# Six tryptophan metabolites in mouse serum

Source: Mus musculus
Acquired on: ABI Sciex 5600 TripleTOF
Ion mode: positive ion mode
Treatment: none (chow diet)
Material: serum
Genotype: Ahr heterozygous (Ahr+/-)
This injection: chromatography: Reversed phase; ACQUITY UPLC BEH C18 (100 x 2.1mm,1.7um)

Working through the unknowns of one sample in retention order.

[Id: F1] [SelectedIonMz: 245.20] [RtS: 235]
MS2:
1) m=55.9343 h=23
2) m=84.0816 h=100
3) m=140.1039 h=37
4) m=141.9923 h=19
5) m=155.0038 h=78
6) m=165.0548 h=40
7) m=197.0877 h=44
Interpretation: Likely inorganic or metal-containing ion. A better scan would help confirm this.

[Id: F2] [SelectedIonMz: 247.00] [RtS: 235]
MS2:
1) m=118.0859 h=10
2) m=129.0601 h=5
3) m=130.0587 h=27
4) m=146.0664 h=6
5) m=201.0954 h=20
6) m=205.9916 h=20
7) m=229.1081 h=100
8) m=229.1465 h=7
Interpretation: Likely inorganic or metal-containing ion. A better scan would help confirm this.

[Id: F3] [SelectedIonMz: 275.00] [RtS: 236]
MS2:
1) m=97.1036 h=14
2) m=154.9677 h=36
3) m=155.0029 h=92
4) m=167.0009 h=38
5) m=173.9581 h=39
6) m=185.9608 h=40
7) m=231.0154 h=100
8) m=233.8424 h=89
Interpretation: Likely inorganic or metal-containing ion. A better scan would help confirm this.

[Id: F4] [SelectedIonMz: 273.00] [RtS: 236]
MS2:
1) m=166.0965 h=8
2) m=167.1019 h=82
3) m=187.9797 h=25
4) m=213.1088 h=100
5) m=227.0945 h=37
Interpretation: Likely inorganic or metal-containing ion. A better scan would help confirm this.

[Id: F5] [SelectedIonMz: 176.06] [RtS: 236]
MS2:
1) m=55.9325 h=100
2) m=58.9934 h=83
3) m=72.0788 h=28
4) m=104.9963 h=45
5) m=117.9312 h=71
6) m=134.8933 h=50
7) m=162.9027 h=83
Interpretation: Likely inorganic or metal-containing ion. A better scan would help confirm this.

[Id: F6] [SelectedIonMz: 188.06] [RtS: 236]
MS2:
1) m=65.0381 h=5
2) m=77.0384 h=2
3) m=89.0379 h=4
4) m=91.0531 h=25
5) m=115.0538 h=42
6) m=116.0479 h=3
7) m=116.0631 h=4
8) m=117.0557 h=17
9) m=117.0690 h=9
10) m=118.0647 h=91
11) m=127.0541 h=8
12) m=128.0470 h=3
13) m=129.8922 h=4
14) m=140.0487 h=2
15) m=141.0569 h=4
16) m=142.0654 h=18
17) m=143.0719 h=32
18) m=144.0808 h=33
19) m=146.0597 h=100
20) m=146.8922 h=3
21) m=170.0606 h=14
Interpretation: Likely inorganic or metal-containing ion. A better scan would help confirm this.

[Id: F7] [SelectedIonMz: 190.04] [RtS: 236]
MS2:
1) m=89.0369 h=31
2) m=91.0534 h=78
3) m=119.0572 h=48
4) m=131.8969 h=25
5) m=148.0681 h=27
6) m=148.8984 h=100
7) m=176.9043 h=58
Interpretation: Likely inorganic or metal-containing ion. A better scan would help confirm this.

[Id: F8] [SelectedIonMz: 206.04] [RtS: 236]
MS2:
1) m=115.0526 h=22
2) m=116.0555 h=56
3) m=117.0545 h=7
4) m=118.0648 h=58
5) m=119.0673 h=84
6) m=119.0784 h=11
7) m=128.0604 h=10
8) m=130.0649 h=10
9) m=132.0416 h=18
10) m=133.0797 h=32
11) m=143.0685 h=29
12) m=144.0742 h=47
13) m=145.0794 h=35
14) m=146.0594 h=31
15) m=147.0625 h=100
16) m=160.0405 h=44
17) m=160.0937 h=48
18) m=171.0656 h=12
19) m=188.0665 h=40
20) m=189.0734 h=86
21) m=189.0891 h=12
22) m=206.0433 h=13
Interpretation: Likely siloxane background ion. A better scan would help confirm this.
